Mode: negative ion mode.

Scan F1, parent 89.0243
mass=59.0133;height=70 (C2H3O2- loss of CH2O)
mass=60.9926;height=27 (CHO3- loss of C2H4)
mass=61.9829;height=3
mass=77.0718;height=3
mass=89.0243;height=100 (C3H5O3- (precursor))
What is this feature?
Likely formula C3H6O3 ([M-H]-, ion C3H5O3-). (p = 0.79). Retention time: 1666 s.
Candidates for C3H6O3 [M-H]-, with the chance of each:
Methoxyacetic acid, COCC(=O)O: 10%
2-methyloxirane-2,3-diol, CC1(O)OC1O: 9%
3-hydroxypropionic acid, O=C(O)CCO: 9%
prop-1-ene-1,1,3-triol, OCC=C(O)O (in silico): 4%
none of these: 68%

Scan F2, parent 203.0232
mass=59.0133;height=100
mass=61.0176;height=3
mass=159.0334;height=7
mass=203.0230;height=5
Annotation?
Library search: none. Tentative formulas, best first: C6H8N2O4P- (80% of fragment height); C4H11O7S- (56% of fragment height). Low-mass fragments fit 59.0133 C2H3O2-. Retention time: 1668 s.

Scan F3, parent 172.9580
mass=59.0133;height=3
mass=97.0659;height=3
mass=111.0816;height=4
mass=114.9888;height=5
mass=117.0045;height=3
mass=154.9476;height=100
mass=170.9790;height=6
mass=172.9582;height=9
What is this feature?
Likely inorganic or metal-containing ion. (p = 0.80). Retention time: 1669 s.

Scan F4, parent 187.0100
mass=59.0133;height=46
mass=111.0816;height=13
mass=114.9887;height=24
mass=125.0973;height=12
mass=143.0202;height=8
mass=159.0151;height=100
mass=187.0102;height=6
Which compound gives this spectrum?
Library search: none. No formula scored well. Mass differences fit CO to 159.0151. Retention time: 1670 s.

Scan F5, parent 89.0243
mass=54.9088;height=2
mass=59.0133;height=62 (C2H3O2- loss of CH2O)
mass=60.9926;height=21 (CHO3- loss of C2H4)
mass=89.0243;height=100 (C3H5O3- (precursor))
Which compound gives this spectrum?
Likely formula C3H6O3 ([M-H]-, ion C3H5O3-). (p = 0.87). Retention time: 1673 s.
Candidates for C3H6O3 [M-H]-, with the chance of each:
oxetane-2,2-diol, OC1(O)CCO1: 7%
3-hydroxypropionic acid, O=C(O)CCO: 5%
2-methyloxirane-2,3-diol, CC1(O)OC1O: 4%
3-(hydroxymethyl)oxiran-2-ol, OCC1OC1O: 3%
Methoxyacetic acid, COCC(=O)O: 3%
none of these: 78%

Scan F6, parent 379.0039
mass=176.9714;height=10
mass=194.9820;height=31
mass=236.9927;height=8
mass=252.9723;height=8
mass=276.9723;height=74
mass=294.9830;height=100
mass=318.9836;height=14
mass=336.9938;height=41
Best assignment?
Likely inorganic or metal-containing ion. (p = 0.80). Retention time: 1674 s.

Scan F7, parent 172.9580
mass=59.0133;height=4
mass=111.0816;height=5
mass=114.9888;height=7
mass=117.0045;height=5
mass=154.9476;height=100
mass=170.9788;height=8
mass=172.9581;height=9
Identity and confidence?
Likely inorganic or metal-containing ion. (p = 0.80). Retention time: 1676 s.

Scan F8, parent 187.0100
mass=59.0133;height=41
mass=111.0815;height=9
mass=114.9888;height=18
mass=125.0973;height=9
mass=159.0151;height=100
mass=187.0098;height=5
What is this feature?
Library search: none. No formula scored well. Mass differences fit CO to 159.0151. Retention time: 1678 s.

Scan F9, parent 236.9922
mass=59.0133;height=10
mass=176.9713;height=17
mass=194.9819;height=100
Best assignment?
Likely inorganic or metal-containing ion. (p = 0.80). Retention time: 1680 s.

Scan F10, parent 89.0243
mass=59.0133;height=53 (C2H3O2- loss of CH2O)
mass=59.9033;height=2
mass=60.9926;height=24 (CHO3- loss of C2H4)
mass=89.0243;height=100 (C3H5O3- (precursor))
What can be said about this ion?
Likely formula C3H6O3 ([M-H]-, ion C3H5O3-). (p = 0.71). Retention time: 1681 s.
Candidates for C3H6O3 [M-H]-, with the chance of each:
3-hydroxypropionic acid, O=C(O)CCO: 8%
Dihydroxyacetone, O=C(CO)CO: 6%
oxetane-2,2-diol, OC1(O)CCO1: 5%
none of these: 81%

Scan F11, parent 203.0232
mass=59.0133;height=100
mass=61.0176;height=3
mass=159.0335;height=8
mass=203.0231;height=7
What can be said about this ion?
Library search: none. Tentative formulas, best first: C6H8N2O4P- (81% of fragment height); C4H11O7S- (56% of fragment height). Low-mass fragments fit 59.0133 C2H3O2-. Retention time: 1682 s.

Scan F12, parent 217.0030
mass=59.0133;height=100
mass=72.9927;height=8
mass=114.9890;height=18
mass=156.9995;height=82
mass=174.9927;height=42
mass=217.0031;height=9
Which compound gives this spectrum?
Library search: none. No formula scored well. Mass differences fit C2H2O to 174.9927. Low-mass fragments fit 72.9927 C2HO3-, 59.0133 C2H3O2-. Retention time: 1684 s.

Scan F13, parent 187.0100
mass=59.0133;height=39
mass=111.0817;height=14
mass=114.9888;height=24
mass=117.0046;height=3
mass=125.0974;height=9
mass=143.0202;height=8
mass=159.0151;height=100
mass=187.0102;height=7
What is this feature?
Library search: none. No formula scored well. Mass differences fit CO to 159.0151. Retention time: 1685 s.

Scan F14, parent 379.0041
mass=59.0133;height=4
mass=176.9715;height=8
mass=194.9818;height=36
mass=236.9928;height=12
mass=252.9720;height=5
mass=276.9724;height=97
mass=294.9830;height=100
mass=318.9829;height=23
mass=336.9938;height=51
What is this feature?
Likely inorganic or metal-containing ion. (p = 0.80). Retention time: 1687 s.

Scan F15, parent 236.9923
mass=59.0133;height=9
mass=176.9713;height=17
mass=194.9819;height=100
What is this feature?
Likely inorganic or metal-containing ion. (p = 0.80). Retention time: 1688 s.

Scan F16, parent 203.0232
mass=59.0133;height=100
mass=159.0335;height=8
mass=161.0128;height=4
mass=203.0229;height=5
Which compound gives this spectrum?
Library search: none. Tentative formulas, best first: C6H8N2O4P- (82% of fragment height); C4H11O7S- (55% of fragment height). Low-mass fragments fit 59.0133 C2H3O2-. Retention time: 1690 s.

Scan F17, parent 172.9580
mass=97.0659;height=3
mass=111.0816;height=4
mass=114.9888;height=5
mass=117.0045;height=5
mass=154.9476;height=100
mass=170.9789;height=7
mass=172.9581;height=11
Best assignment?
Likely inorganic or metal-containing ion. (p = 0.80). Retention time: 1691 s.

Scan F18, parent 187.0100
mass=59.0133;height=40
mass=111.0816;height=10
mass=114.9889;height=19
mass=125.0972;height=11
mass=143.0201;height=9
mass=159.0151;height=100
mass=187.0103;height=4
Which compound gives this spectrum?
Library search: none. No formula scored well. Mass differences fit CO to 159.0151. Retention time: 1693 s.

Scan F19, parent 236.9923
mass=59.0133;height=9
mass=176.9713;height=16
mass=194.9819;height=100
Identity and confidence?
Likely inorganic or metal-containing ion. (p = 0.80). Retention time: 1695 s.

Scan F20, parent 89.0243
mass=59.0133;height=68 (C2H3O2- loss of CH2O)
mass=60.9926;height=21 (CHO3- loss of C2H4)
mass=81.8858;height=2
mass=89.0243;height=100 (C3H5O3- (precursor))
Which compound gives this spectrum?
Likely formula C3H6O3 ([M-H]-, ion C3H5O3-). This scan alone may not settle the call. (p = 0.82). Retention time: 1696 s.
Candidates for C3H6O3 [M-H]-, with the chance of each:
2-methyloxirane-2,3-diol, CC1(O)OC1O: 16%
Methoxyacetic acid, COCC(=O)O: 8%
oxetane-2,2-diol, OC1(O)CCO1: 7%
Glyceraldehyde, O=CC(O)CO: 6%
none of these: 63%

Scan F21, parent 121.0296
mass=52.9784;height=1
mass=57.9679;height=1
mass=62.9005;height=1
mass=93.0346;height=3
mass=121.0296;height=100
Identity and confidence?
Likely formula C7H6O2 ([M-H]-, ion C7H5O2-). Retention time: 1696 s.

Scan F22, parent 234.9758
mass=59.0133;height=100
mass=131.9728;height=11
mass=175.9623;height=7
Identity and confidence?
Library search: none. Tentative formulas, best first: C6H4ClN2O6- (75% of fragment height). Low-mass fragments fit 59.0133 C2H3O2-. Retention time: 1696 s.

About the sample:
Species: Mus musculus
Acquired on: Thermo Exactive Plus Orbitrap
Genotype: wild type
Time: 9 h
Treatment: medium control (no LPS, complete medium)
Method: HILIC, negative mode
Material: bone marrow-derived macrophages
Sample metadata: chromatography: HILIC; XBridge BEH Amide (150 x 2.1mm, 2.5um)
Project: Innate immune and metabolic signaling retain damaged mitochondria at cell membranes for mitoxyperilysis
